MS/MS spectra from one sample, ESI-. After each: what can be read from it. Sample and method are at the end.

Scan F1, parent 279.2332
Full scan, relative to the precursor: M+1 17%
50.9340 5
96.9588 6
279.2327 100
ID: Ion formula probably C18H31O2-. This scan alone may not settle the call. Elutes at 497 s. CE 40.

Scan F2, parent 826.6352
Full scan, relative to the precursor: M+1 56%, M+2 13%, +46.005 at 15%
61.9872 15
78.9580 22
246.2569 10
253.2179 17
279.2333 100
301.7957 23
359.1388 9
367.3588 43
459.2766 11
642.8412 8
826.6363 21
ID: Ion formula probably C47H89NO8P-. Class: Glycerophospholipids. Elutes at 494 s. CE 40.
Assigned peaks: 78.9580 O3P-; 279.2333 C18H31O2-; 826.6363 C47H89NO8P- precursor

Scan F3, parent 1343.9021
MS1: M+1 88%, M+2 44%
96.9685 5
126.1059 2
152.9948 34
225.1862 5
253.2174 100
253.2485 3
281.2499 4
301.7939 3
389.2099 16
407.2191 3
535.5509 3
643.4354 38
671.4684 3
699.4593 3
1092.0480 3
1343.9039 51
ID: Ion C73H133O17P2-, likely [M-H]- of C73H134O17P2; structure open. Elutes at 495 s. CE 40.
Assigned peaks: 96.9685 H2O4P-; 152.9948 C3H6O5P-; 225.1862 C14H25O2-; 253.2174 C16H29O2-; 389.2099 C19H34O6P-; 1343.9039 C73H133O17P2- precursor

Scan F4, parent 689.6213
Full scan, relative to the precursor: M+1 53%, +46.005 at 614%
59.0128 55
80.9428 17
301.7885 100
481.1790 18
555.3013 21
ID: Reads as inorganic or metal-containing ion. This scan alone may not settle the call. Elutes at 496 s. CE 40.

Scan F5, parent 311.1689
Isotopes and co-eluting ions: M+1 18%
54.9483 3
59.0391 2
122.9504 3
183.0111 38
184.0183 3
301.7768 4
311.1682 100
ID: Ion C17H27O3S-, likely [M-H]- of C17H28O3S; structure open. This scan alone may not settle the call. Elutes at 496 s. CE 40.
Candidates for C17H28O3S [M-H]-, with the chance of each: 4-undecylbenzenesulfonic acid, CCCCCCCCCCCc1ccc(S(=O)(=O)O)cc1, p=0.32; 4-undecan-3-ylbenzenesulfonic acid, CCCCCCCCC(CC)c1ccc(S(=O)(=O)O)cc1, p=0.03; something else, p=0.65
Assigned peaks: 183.0111 C8H7O3S-; 311.1682 C17H27O3S- precursor

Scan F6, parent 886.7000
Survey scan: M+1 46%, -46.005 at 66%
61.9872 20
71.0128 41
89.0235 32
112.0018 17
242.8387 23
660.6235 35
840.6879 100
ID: Ion formula probably C50H96NO11-. Elutes at 492 s. CE 40.

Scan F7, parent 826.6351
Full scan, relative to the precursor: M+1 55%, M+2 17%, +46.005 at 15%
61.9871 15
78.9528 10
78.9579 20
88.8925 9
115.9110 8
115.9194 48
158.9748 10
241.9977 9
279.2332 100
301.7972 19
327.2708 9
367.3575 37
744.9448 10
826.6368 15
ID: Ion formula probably C47H89NO8P-. This scan alone may not settle the call. Elutes at 499 s. CE 40.
Assigned peaks: 279.2332 C18H31O2-; 367.3575 C24H47O2-; 826.6368 C47H89NO8P- precursor

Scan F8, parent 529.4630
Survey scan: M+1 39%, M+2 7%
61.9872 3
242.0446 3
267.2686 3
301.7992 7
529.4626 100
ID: Ion formula probably C35H61O3-. Elutes at 499 s. CE 40.

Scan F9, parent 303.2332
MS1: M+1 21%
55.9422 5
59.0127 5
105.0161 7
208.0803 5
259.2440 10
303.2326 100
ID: Ion formula probably C20H31O2-. This scan alone may not settle the call. Elutes at 496 s. CE 40.

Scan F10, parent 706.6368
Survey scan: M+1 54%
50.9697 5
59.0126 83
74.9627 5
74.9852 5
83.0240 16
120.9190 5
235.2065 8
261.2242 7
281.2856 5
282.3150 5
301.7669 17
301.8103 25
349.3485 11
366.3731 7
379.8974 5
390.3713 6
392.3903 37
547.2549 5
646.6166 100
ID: Composition C44H84NO5-; not identified further. Another ion of the same compound would help confirm this. Elutes at 495 s. CE 40.

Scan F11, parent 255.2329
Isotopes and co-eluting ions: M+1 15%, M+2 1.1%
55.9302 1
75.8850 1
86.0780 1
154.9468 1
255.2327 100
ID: Ion formula probably C16H31O2-. Elutes at 495 s. CE 40.

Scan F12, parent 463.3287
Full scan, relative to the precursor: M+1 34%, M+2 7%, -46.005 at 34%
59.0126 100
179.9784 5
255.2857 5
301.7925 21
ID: Ion formula probably C24H47O8-. This scan alone may not settle the call. Elutes at 495 s. CE 40.

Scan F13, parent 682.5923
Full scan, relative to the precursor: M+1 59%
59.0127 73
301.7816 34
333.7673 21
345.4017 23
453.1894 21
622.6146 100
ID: Reads as inorganic or metal-containing ion. This scan alone may not settle the call. Elutes at 494 s. CE 40.

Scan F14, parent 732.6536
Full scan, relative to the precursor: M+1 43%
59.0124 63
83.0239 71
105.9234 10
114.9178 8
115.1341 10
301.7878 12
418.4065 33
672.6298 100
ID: Ion formula probably C46H86NO5-. Elutes at 496 s. CE 40.

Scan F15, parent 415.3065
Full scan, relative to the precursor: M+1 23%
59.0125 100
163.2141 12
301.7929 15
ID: Ion formula probably C23H43O6-. Elutes at 499 s. CE 40.

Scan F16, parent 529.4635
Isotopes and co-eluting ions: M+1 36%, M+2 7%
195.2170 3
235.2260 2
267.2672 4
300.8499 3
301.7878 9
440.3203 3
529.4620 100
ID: Ion formula probably C35H61O3-. This scan alone may not settle the call. Elutes at 494 s. CE 40.

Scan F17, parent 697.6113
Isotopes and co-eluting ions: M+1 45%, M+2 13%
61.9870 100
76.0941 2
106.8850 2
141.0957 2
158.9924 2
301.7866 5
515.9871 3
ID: Reads as inorganic or metal-containing ion. Elutes at 498 s. CE 40.

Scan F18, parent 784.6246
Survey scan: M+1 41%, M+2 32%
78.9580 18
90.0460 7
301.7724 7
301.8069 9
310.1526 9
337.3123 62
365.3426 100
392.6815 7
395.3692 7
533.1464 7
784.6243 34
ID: Ion C45H87NO7P-, likely [M-H]- of C45H88NO7P; structure open. Class: Glycerophospholipids. Elutes at 493 s. CE 40.
Assigned peaks: 78.9580 O3P-; 365.3426 C24H45O2-; 784.6243 C45H87NO7P- precursor

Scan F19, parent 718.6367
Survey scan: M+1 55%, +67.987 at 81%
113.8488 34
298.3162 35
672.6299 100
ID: Ion formula probably C45H84NO5-. Elutes at 495 s. CE 40.
Assigned peaks: 672.6299 C44H82NO3- loss of CH2O2

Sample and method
Sample origin: Homo sapiens; Rickettsia parkeri
MS platform: Thermo Q Exactive HF hybrid Orbitrap
Study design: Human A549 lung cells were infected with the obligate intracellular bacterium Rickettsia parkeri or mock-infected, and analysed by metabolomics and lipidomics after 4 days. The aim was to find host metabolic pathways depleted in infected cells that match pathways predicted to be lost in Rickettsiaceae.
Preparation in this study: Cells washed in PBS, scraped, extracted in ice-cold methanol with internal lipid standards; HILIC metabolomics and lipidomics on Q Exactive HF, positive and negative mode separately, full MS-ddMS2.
Treatment: Rickettsia parkeri infection
Time: 4 days
Strain: A549
Material: A549 cells
Project: Evolutionary genomics identifies host-directed therapeutics to treat intracellular bacterial infections
Accession: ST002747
